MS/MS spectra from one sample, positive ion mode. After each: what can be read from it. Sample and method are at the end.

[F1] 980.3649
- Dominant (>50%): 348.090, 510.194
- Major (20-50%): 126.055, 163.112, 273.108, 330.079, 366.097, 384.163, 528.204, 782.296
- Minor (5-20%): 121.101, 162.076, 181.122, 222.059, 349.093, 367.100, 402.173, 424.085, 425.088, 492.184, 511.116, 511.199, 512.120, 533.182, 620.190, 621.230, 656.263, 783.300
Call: Small ions: 163.112 C11H15O+, 162.076 C6H12NO4+, 126.055 C6H8NO2+, 121.101 C9H13+. tR 4.3 min.

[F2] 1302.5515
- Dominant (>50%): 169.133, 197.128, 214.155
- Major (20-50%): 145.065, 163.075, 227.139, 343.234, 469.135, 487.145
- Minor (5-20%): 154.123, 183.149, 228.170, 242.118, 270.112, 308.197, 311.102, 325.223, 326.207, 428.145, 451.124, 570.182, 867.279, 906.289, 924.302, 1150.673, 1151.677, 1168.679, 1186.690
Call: Small ions: 169.133 C9H17N2O+, 154.123 C9H16NO+. tR 4.3 min.

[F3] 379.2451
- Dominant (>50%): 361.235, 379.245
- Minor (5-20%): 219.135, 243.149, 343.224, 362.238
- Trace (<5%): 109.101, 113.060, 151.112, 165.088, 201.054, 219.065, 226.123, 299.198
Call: Ion formula probably C20H36NaO5+. Another ion of the same compound would help confirm this. tR 4.4 min.
Fragment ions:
- 165.088 = C8H14NaO2+
- 219.135 = C12H20NaO2+
- 361.235 = C20H34NaO4+ (H2O lost)
- 379.245 = C20H36NaO5+ (precursor)

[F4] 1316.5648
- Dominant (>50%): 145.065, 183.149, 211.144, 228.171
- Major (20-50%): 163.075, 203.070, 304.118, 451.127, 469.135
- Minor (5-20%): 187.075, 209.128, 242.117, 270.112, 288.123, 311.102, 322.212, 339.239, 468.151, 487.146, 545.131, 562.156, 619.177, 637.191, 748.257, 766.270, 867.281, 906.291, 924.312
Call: Likely formula C62H81N11O21 ([M+H]+, ion C62H82N11O21+). tR 4.4 min.
Fragment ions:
- 145.065 = C10H9O+
- 163.075 = C10H11O2+
- 183.149 = C10H19N2O+
- 187.075 = C12H11O2+
- 203.070 = C12H11O3+
- 209.128 = C11H17N2O2+
- 211.144 = C11H19N2O2+
- 228.171 = C11H22N3O2+
- 242.117 = C15H16NO2+
- 270.112 = C16H16NO3+
- 288.123 = C16H18NO4+
- 322.212 = C17H28N3O3+
- 339.239 = C17H31N4O3+

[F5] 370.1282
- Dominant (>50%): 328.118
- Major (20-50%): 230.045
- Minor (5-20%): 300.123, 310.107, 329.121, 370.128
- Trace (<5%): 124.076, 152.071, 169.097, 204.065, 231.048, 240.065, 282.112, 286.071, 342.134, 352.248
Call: Ion formula probably C20H20NO6+. tR 4.4 min.
Fragment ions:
- 230.045 = C12H8NO4+
- 300.123 = C17H18NO4+ (C3H2O2 lost)
- 310.107 = C18H16NO4+ (C2H4O2 lost)
- 328.118 = C18H18NO5+ (C2H2O lost)
- 342.134 = C19H20NO5+ (CO lost)
- 370.128 = C20H20NO6+ (precursor)

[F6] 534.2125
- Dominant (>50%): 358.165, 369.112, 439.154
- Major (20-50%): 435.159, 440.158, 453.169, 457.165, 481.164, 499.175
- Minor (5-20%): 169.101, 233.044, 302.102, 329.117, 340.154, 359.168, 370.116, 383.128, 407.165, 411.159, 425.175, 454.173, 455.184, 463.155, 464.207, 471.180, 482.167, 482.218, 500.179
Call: Ion formula probably C30H32NO8+. tR 4.4 min.
Fragment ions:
- 169.101 = C13H13+
- 233.044 = C12H9O5+
- 302.102 = C16H16NO5+
- 329.117 = C22H17O3+
- 340.154 = C20H22NO4+
- 358.165 = C20H24NO5+
- 369.112 = C24H17O4+
- 383.128 = C25H19O4+
- 407.165 = C28H23O3+
- 411.159 = C27H23O4+
- 425.175 = C28H25O4+
- 435.159 = C29H23O4+ (CH9NO4 lost)
- 439.154 = C28H23O5+ (C2H9NO3 lost)
- 453.169 = C29H25O5+ (CH7NO3 lost)
- 455.184 = C29H27O5+ (CH5NO3 lost)
- 457.165 = C28H25O6+ (C2H7NO2 lost)
- 463.155 = C30H23O5+ (H9NO3 lost)
- 464.207 = C27H30NO6+ (C3H2O2 lost)
- 471.180 = C29H27O6+ (CH5NO2 lost)
- 481.164 = C30H25O6+ (2 H2O + NH3 lost)
- 499.175 = C30H27O7+ (H2O + NH3 lost)

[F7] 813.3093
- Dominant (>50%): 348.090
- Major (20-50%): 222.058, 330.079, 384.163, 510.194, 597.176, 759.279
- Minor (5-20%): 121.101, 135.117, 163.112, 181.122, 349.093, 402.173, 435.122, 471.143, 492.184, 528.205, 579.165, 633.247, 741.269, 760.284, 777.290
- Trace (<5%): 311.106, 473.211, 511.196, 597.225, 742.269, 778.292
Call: Mass differences fit 3 H2O to 759.279, C6H12O6 to 633.247. Small ions: 163.112 C11H15O+, 135.117 C10H15+, 121.101 C9H13+. tR 4.4 min.

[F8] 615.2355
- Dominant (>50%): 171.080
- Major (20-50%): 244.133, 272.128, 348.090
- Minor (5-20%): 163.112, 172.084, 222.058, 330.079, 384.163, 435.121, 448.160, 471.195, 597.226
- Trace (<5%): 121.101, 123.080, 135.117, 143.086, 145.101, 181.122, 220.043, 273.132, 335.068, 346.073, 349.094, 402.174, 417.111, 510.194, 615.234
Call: Ion formula probably C31H39N2O9S+. Another ion of the same compound would help confirm this. tR 4.4 min.
Fragment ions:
- 121.101 = C9H13+
- 163.112 = C11H15O+
- 171.080 = C12H11O+
- 222.058 = C11H12NO2S+
- 244.133 = C15H18NO2+
- 272.128 = C16H18NO3+
- 330.079 = C17H16NO4S+
- 348.090 = C17H18NO5S+
- 384.163 = C22H26NO3S+
- 448.160 = C22H26NO9+
- 471.195 = C25H31N2O5S+
- 597.226 = C31H37N2O8S+ (H2O lost)
- 615.234 = C31H39N2O9S+ (precursor)

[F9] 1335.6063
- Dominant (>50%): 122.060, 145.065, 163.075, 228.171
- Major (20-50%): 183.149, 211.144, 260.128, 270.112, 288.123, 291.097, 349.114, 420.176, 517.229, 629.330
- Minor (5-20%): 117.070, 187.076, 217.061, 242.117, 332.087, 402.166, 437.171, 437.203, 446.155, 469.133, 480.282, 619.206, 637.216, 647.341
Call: Small ions: 122.060 C7H8NO+, 117.070 C9H9+. tR 4.5 min.

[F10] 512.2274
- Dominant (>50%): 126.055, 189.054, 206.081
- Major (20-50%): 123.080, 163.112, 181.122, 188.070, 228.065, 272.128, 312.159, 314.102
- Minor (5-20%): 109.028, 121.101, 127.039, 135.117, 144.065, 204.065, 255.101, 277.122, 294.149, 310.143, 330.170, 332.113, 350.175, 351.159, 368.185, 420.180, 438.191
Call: Likely formula C28H33NO8 ([M+H]+, ion C28H34NO8+). tR 4.5 min.
Fragment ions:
- 109.028 = C6H5O2+
- 121.101 = C9H13+
- 123.080 = C8H11O+
- 126.055 = C6H8NO2+
- 127.039 = C6H7O3+
- 135.117 = C10H15+
- 144.065 = C6H10NO3+
- 163.112 = C11H15O+
- 181.122 = C11H17O2+
- 188.070 = C11H10NO2+
- 189.054 = C11H9O3+
- 204.065 = C11H10NO3+
- 206.081 = C11H12NO3+
- 228.065 = C13H10NO3+
- 255.101 = C16H15O3+
- 272.128 = C16H18NO3+
- 277.122 = C19H17O2+
- 294.149 = C19H20NO2+
- 310.143 = C19H20NO3+
- 312.159 = C19H22NO3+
- 314.102 = C17H16NO5+
- 330.170 = C19H24NO4+
- 332.113 = C17H18NO6+
- 350.175 = C22H24NO3+
- 351.159 = C22H23O4+
- 368.185 = C22H26NO4+
- 420.180 = C25H26NO5+ (C3H8O3 lost)
- 438.191 = C25H28NO6+ (C3H6O2 lost)

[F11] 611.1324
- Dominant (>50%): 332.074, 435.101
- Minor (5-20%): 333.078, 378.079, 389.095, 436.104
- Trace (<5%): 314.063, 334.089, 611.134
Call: Mass differences fit C6H8O6 to 435.101. Candidate ion formulas, none certain: C29H27N2O11S+ (97% of fragment height). tR 4.5 min.

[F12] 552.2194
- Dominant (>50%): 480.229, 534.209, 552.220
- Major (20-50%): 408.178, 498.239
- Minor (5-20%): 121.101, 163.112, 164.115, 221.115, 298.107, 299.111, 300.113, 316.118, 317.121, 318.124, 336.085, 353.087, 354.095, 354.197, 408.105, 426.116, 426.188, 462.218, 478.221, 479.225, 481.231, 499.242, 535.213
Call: Ion formula probably C28H35NNaO9+. tR 4.5 min.
Fragment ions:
- 121.101 = C9H13+
- 163.112 = C11H15O+
- 221.115 = C11H18NaO3+
- 298.107 = C17H16NO4+
- 299.111 = C12H20NaO7+
- 316.118 = C17H18NO5+
- 317.121 = C12H22NaO8+
- 336.085 = C17H15NNaO5+
- 353.087 = C16H17O9+
- 354.095 = C17H17NNaO6+
- 354.197 = C26H26O+•
- 408.105 = C20H19NNaO7+
- 408.178 = C22H27NNaO5+
- 426.116 = C20H21NNaO8+
- 426.188 = C22H29NNaO6+
- 478.221 = C28H32NO6+ (H3NaO3 lost)
- 534.209 = C28H33NNaO8+ (H2O lost)
- 552.220 = C28H35NNaO9+ (precursor)

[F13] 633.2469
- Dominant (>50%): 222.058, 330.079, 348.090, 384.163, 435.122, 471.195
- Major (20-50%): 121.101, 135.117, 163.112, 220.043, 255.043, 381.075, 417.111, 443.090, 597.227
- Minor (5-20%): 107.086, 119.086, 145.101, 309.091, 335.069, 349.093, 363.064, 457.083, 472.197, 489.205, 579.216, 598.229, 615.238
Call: Likely formula C31H40N2O10S ([M+H]+, ion C31H41N2O10S+). Likely class: Prenol lipids. tR 4.5 min.
Fragment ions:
- 107.086 = C8H11+
- 119.086 = C9H11+
- 121.101 = C9H13+
- 135.117 = C10H15+
- 145.101 = C11H13+
- 163.112 = C11H15O+
- 220.043 = C11H10NO2S+
- 222.058 = C11H12NO2S+
- 330.079 = C17H16NO4S+
- 348.090 = C17H18NO5S+
- 363.064 = C16H15N2O6S+
- 381.075 = C16H17N2O7S+
- 384.163 = C22H26NO3S+
- 417.111 = C20H21N2O6S+
- 435.122 = C20H23N2O7S+
- 443.090 = C21H19N2O7S+
- 457.083 = C22H19NO8S+•
- 471.195 = C25H31N2O5S+
- 489.205 = C25H33N2O6S+
- 579.216 = C31H35N2O7S+ (3 H2O lost)
- 597.227 = C31H37N2O8S+ (2 H2O lost)
- 615.238 = C31H39N2O9S+ (H2O lost)

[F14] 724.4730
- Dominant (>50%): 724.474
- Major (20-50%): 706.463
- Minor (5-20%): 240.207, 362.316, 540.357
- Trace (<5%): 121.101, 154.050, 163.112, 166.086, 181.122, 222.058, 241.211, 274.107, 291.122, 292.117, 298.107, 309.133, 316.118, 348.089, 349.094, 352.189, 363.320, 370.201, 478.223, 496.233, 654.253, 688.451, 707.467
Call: Mass differences fit H2O to 706.463. Small ions: 166.086 C9H12NO2+, 163.112 C11H15O+, 154.050 C7H8NO3+, 121.101 C9H13+. tR 4.5 min.

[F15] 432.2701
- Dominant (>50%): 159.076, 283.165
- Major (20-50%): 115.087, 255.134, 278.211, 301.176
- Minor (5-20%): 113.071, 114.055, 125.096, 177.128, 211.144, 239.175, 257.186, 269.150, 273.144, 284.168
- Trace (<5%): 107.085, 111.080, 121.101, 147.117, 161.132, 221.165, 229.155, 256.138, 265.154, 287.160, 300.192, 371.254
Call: Candidate ion formulas, none certain: C20H38N3O7+ (94% of fragment height). The first would be C20H37N3O7 as [M+H]+. If C20H38N3O7+: fragments: 301.176 C14H25N2O5+, 283.165 C14H23N2O4+, 278.211 C17H28NO2+, 273.144 C12H21N2O5+, 269.150 C13H21N2O4+, 257.186 C13H25N2O3+, 255.134 C12H19N2O4+, 239.175 C13H23N2O2+, 211.144 C11H19N2O2+, 177.128 C12H17O+, 159.076 C6H11N2O3+, 125.096 C8H13O+, 115.087 C5H11N2O+, 114.055 C5H8NO2+, 113.071 C5H9N2O+. tR 4.6 min.

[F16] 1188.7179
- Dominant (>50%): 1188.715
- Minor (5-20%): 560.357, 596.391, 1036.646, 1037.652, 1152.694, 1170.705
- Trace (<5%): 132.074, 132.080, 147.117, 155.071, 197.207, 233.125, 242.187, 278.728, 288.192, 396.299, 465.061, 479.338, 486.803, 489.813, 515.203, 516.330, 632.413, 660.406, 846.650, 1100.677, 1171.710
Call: Mass differences fit H2O to 1170.705. Small ions: 155.071 C8H11O3+. tR 4.6 min.

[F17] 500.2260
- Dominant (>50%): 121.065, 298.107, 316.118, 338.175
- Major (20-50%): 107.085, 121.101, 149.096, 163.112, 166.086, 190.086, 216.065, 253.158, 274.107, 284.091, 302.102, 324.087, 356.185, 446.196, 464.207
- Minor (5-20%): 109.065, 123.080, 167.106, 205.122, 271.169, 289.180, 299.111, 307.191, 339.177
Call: Ion formula probably C27H34NO8+. Another ion of the same compound would help confirm this. tR 4.6 min.
Fragment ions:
- 107.085 = C8H11+
- 109.065 = C7H9O+
- 121.065 = C8H9O+
- 121.101 = C9H13+
- 123.080 = C8H11O+
- 149.096 = C10H13O+
- 163.112 = C11H15O+
- 166.086 = C9H12NO2+
- 167.106 = C10H15O2+
- 190.086 = C11H12NO2+
- 205.122 = C13H17O2+
- 216.065 = C12H10NO3+
- 253.158 = C18H21O+
- 271.169 = C18H23O2+
- 274.107 = C15H16NO4+
- 284.091 = C16H14NO4+
- 289.180 = C18H25O3+
- 298.107 = C17H16NO4+
- 302.102 = C16H16NO5+
- 307.191 = C18H27O4+
- 316.118 = C17H18NO5+
- 324.087 = C18H14NO5+
- 338.175 = C21H24NO3+
- 356.185 = C21H26NO4+
- 446.196 = C27H28NO5+ (3 H2O lost)
- 464.207 = C27H30NO6+ (2 H2O lost)

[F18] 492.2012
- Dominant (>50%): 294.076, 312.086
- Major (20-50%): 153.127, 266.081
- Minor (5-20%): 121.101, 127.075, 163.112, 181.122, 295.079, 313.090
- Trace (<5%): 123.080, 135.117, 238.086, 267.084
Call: Likely formula C28H29NO7 ([M+H]+, ion C28H30NO7+). tR 4.6 min.
Fragment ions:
- 121.101 = C9H13+
- 127.075 = C7H11O2+
- 153.127 = C10H17O+
- 163.112 = C11H15O+
- 181.122 = C11H17O2+
- 266.081 = C16H12NO3+
- 294.076 = C17H12NO4+
- 312.086 = C17H14NO5+

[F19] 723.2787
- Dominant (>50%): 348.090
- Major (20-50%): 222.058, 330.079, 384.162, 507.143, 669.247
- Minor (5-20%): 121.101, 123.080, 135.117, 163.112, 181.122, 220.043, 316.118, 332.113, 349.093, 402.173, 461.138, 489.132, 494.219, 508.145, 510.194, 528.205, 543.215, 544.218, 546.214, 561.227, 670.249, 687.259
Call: Mass differences fit 3 H2O to 669.247, C6H12O6 to 543.215. Small ions: 163.112 C11H15O+, 135.117 C10H15+, 123.080 C8H11O+, 121.101 C9H13+. tR 4.6 min.

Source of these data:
Sample origin: Streptomyces sp.
Acquired on: Q Exactive
Medium: ISP-2 agar
Time: 14 days
Extract: methanol
Method: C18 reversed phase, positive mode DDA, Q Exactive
Material: culture extract
Project: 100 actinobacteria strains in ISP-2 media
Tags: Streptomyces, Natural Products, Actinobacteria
